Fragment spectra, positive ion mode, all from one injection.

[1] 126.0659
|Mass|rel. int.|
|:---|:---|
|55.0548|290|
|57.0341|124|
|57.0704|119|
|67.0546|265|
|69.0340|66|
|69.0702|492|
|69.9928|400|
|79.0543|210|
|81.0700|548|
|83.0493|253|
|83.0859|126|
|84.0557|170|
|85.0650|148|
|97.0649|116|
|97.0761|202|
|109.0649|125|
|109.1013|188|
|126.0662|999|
Composition C5H8N3O+; not identified further. A better scan would help confirm this. Retention 0.1 min.

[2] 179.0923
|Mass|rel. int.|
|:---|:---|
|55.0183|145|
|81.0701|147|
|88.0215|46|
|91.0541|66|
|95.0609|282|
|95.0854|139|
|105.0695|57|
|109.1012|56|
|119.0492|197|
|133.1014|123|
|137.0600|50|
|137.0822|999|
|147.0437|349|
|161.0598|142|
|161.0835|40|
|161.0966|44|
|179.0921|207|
Best ion formula, uncertain: C8H11N4O+. A better scan would help confirm this. Retention 0.1 min.
Fragment ions: 55.0183: C3H3O+; 81.0701: C6H9+; 95.0609: C5H7N2+; 137.0822: C6H9N4+; 147.0437: C7H5N3O+•; 179.0921: C8H11N4O+ (precursor)

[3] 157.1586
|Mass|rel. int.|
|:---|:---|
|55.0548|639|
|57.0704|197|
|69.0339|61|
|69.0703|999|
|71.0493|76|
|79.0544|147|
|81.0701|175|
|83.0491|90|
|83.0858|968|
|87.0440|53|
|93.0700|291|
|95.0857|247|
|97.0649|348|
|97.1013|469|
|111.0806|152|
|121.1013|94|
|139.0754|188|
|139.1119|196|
C10H21O+; most likely C10H20O as [M+H]+. No structure assigned. Retention 0.1 min.
Fragment ions: 55.0548: C4H7+; 57.0704: C4H9+; 69.0703: C5H9+; 71.0493: C4H7O+; 81.0701: C6H9+; 83.0858: C6H11+; 95.0857: C7H11+; 97.1013: C7H13+

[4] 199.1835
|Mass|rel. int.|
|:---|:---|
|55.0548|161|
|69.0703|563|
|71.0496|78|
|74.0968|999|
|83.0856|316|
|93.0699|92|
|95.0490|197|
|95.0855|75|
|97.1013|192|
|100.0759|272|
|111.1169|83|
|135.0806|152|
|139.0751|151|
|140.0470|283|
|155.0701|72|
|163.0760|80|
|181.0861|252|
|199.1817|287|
Not annotated. Retention 0.2 min.

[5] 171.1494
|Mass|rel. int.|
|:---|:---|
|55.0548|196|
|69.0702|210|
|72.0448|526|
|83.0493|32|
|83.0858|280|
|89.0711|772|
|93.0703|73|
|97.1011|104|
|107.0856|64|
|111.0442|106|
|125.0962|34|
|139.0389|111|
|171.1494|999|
[M+H]+ of C9H18N2O; best candidate, uncertain: 3-Cyclohexyl-1,1-dimethylurea, CN(C)C(=O)NC1CCCCC1. Retention 0.2 min.
Fragment ions: 55.0548: C4H7+; 69.0702: C5H9+; 72.0448: C3H6NO+; 83.0493: C5H7O+; 83.0858: C6H11+; 89.0711: C3H9N2O+; 93.0703: C7H9+; 97.1011: C7H13+; 107.0856: C8H11+; 171.1494: C9H19N2O+ (precursor)
Candidates for C9H18N2O [M+H]+, with the chance of each: 0.60 3-Cyclohexyl-1,1-dimethylurea, CN(C)C(=O)NC1CCCCC1; 0.40 something else

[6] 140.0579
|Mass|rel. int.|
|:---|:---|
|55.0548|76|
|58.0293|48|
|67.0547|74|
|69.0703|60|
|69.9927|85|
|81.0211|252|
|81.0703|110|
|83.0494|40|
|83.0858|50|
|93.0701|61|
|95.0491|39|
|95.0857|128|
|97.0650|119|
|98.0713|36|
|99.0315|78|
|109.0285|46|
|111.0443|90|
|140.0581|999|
By mass alone: 111.0443 C6H7O2+, 83.0494 C5H7O+, 67.0547 C5H7+. Retention 0.2 min.

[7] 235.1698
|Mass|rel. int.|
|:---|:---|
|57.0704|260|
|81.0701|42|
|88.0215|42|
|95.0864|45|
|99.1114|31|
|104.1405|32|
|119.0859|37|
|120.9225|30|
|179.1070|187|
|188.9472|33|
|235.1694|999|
[M+H]+ of C15H22O2; a weak lead is 3,5-Ditert-butyl-4-hydroxybenzaldehyde, CC(C)(C)c1cc(C=O)cc(C(C)(C)C)c1O or something close to it. Retention 0.3 min.
Fragment ions: 57.0704: C4H9+; 81.0701: C6H9+; 95.0864: C7H11+; 119.0859: C9H11+; 179.1070: C11H15O2+; 235.1694: C15H23O2+ (precursor)
Candidates for C15H22O2 [M+H]+, with the chance of each: 0.42 3,5-Ditert-butyl-4-hydroxybenzaldehyde, CC(C)(C)c1cc(C=O)cc(C(C)(C)C)c1O; 0.06 3,5-Di-tert-butylsalicylaldehyde, CC(C)(C)c1cc(C=O)c(O)c(C(C)(C)C)c1; 0.52 something else

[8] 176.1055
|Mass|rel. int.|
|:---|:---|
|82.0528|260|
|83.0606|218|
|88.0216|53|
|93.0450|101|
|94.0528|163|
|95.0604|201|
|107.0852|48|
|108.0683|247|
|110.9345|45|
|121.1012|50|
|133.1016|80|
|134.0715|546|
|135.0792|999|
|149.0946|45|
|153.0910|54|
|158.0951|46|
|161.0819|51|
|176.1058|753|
No confident match or formula. Retention 0.3 min.

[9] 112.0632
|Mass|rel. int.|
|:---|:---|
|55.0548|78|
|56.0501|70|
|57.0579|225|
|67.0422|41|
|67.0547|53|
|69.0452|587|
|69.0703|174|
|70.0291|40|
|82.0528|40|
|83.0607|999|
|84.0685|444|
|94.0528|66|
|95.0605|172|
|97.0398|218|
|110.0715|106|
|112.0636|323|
Losses from the precursor: CO to 84.0685. By mass alone: 97.0398 C4H5N2O+, 95.0605 C5H7N2+, 83.0607 C4H7N2+, 69.0452 C3H5N2+, 67.0547 C5H7+, 56.0501 C3H6N+, 55.0548 C4H7+. Retention 0.3 min.

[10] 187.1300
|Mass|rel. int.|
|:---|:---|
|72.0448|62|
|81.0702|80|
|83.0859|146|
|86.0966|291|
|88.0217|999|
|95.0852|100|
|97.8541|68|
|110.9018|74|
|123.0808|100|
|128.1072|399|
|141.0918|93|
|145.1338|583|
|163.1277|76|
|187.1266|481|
Reads as inorganic or metal-containing ion. A better scan would help confirm this. Retention 0.4 min.

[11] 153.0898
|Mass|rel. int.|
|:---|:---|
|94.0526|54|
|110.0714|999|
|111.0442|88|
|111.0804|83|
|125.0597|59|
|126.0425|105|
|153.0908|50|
C9H13O2+; most likely C9H12O2 as [M+H]+. No structure assigned. Retention 0.4 min.

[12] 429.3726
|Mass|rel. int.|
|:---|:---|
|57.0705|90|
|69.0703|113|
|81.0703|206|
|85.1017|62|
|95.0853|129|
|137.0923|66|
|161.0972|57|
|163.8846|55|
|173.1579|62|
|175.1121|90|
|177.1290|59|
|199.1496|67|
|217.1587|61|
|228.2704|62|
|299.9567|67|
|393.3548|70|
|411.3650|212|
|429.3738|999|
Best ion formula, uncertain: C29H49O2+. Retention 0.4 min.
Fragment ions: 57.0705: C4H9+; 69.0703: C5H9+; 81.0703: C6H9+; 85.1017: C6H13+; 95.0853: C7H11+; 161.0972: C11H13O+; 175.1121: C12H15O+; 217.1587: C15H21O+; 411.3650: C29H47O+; 429.3738: C29H49O2+ (precursor)

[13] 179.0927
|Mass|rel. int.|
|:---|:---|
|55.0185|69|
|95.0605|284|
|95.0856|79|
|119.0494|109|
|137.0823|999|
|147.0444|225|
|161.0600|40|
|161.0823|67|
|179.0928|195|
C8H11N4O+; most likely C8H10N4O as [M+H]+. No structure assigned. A better scan would help confirm this. Retention 0.4 min.
Fragment ions: 55.0185: C3H3O+; 95.0605: C5H7N2+; 137.0823: C6H9N4+; 161.0823: C8H9N4+; 179.0928: C8H11N4O+ (precursor)

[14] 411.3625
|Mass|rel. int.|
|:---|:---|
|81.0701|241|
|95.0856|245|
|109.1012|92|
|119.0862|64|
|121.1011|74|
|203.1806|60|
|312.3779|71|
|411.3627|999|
Composition C29H47O+; not identified further. A better scan would help confirm this. Retention 0.5 min.
Fragment ions: 81.0701: C6H9+; 95.0856: C7H11+; 109.1012: C8H13+; 119.0862: C9H11+; 203.1806: C15H23+; 411.3627: C29H47O+ (precursor)

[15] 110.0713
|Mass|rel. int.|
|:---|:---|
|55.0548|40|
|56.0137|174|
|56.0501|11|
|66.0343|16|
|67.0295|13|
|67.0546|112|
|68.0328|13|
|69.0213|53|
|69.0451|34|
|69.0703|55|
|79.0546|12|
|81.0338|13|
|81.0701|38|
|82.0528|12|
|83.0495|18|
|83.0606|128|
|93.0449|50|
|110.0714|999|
C5H8N3+; most likely C5H7N3 as [M+H]+. No structure assigned. Retention 0.5 min.

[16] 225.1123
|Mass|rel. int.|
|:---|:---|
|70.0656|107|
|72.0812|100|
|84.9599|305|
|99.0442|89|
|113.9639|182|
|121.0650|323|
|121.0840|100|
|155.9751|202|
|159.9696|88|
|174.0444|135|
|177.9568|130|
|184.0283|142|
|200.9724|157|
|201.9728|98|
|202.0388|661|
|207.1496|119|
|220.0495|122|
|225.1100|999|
By mass alone: 72.0812 C4H10N+, 70.0656 C4H8N+. Retention 0.6 min.

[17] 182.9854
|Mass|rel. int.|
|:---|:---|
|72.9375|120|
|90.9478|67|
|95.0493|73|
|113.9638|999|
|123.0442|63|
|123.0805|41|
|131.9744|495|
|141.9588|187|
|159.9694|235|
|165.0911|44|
Likely iron adduct ion: FeC5H7N2O2+. A better scan would help confirm this. Retention 0.6 min.

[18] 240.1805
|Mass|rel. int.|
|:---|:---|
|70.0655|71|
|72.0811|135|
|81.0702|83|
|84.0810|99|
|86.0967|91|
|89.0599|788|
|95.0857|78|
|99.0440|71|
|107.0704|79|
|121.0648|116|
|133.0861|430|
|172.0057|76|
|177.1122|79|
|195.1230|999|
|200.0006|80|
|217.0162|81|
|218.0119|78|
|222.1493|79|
C10H26NO5+; most likely C10H22O5 as [M+NH4]+. No structure assigned. A better scan would help confirm this. Retention 0.6 min.
Fragment ions: 81.0702: C6H9+; 89.0599: C4H9O2+; 95.0857: C7H11+; 99.0440: C5H7O2+; 107.0704: C4H11O3+; 121.0648: C8H9O+; 177.1122: C8H17O4+; 195.1230: C8H19O5+
Candidates for C10H22O5 [M+NH4]+, with the chance of each: 0.23 3,6,9,12-Tetraoxatetradecan-1-ol, CCOCCOCCOCCOCCO; 0.77 something else

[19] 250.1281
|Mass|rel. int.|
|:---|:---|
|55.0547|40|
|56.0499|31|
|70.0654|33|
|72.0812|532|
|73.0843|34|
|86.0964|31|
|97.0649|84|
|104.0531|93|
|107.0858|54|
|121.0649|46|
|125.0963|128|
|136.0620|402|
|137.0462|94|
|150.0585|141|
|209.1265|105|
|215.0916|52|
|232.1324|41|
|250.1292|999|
By mass alone: 107.0858 C8H11+, 86.0964 C5H12N+, 72.0812 C4H10N+, 70.0654 C4H8N+, 56.0499 C3H6N+, 55.0547 C4H7+. Retention 0.6 min.

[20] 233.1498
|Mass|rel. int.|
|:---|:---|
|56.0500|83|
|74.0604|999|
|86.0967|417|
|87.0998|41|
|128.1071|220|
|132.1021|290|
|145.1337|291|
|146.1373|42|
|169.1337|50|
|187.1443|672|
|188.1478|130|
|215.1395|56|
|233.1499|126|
C10H21N2O4+; most likely C10H20N2O4 as [M+H]+. No structure assigned. Class: Carboxylic acids and derivatives. Retention 0.6 min.
Fragment ions: 56.0500: C3H6N+; 74.0604: C3H8NO+; 86.0967: C5H12N+; 128.1071: C7H14NO+; 132.1021: C6H14NO2+; 145.1337: C7H17N2O+; 169.1337: C9H17N2O+; 187.1443: C9H19N2O2+; 215.1395: C10H19N2O3+; 233.1499: C10H21N2O4+ (precursor)
Candidates for C10H20N2O4 [M+H]+, with the chance of each: 0.30 Threonylleucine, CC(C)CC(NC(=O)C(N)C(C)O)C(=O)O; 0.10 Thr-Ile, CCC(C)C(NC(=O)C(N)C(C)O)C(=O)O; 0.60 something else

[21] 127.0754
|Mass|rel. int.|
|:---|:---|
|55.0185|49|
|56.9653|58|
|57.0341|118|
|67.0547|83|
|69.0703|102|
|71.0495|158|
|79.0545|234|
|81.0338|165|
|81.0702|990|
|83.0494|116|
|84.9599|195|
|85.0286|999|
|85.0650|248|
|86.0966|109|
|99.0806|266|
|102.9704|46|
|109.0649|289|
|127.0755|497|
Losses from the precursor: H2O to 109.0649, CO to 99.0806, C3H6 to 85.0286, CH2O2 to 81.0702. By mass alone: 85.0650 C5H9O+, 85.0286 C4H5O2+, 83.0494 C5H7O+, 81.0702 C6H9+, 81.0338 C5H5O+, 79.0545 C6H7+, 71.0495 C4H7O+, 69.0703 C5H9+, 67.0547 C5H7+, 57.0341 C3H5O+. Retention 0.6 min.

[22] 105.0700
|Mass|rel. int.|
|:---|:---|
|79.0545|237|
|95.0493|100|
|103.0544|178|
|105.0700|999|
Composition C8H9+; not identified further. Retention 0.6 min.

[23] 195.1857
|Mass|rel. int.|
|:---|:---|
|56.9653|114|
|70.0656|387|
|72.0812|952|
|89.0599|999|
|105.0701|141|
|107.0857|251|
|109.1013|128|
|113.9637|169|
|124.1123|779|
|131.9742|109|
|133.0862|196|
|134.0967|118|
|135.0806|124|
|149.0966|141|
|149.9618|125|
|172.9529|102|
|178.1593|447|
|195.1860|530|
Best ion formula, uncertain: C12H23N2+. Retention 0.6 min.
Fragment ions: 70.0656: C4H8N+; 72.0812: C4H10N+; 105.0701: C8H9+; 107.0857: C8H11+; 109.1013: C8H13+; 124.1123: C8H14N+; 178.1593: C12H20N+; 195.1860: C12H23N2+ (precursor)

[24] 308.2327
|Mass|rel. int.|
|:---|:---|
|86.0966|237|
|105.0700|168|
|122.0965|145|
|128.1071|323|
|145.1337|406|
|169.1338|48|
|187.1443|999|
Formula candidates: C17H30N3O2+ (94% of fragment height). If right, neutral C17H29N3O2, [M+H]+. Assuming C17H30N3O2+: fragments: 187.1443 C9H19N2O2+, 169.1338 C9H17N2O+, 145.1337 C7H17N2O+, 128.1071 C7H14NO+, 122.0965 C8H12N+, 105.0700 C8H9+, 86.0966 C5H12N+. Retention 0.6 min.

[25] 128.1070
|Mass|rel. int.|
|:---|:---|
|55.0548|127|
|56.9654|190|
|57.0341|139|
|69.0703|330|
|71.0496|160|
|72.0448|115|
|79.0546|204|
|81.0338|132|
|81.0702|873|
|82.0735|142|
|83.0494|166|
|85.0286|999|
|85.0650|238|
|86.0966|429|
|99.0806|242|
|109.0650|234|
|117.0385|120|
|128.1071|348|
Composition C7H14NO+; not identified further. May be an in-source fragment. Retention 0.6 min.
Fragment ions: 55.0548: C4H7+; 57.0341: C3H5O+; 69.0703: C5H9+; 71.0496: C4H7O+; 72.0448: C3H6NO+; 79.0546: C6H7+; 81.0702: C6H9+; 83.0494: C5H7O+; 85.0650: C5H9O+; 86.0966: C5H12N+; 99.0806: C6H11O+; 128.1071: C7H14NO+ (precursor)

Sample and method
Species: Homo sapiens
MS platform: Q Exactive
Preparation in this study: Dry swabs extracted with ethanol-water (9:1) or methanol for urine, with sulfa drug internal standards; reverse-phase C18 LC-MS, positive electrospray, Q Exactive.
Clinical group: healthy
Extract: ethanol-water (9:1)
Material: vagina
Method: C18 positive ESI, Q Exactive
Data set: Amerindians UrbanizationGradient
Repository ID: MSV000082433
